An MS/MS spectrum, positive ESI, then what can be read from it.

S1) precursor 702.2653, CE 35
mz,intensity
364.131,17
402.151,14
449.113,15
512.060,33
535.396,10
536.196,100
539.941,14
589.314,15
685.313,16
Unassigned. Eluted at 1035 s.

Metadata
Listed for the study as a whole: Petroselinum crispum, blank sample
Instrument: LTQ-FT (Thermo Fisher Scientific)
Sample metadata: cultivar: Paramount; tissue: shoot; treatment: greenhouse grown, 34S labeled; organism: Petroselinum crispum
Project: LC-MS analysis of parsley
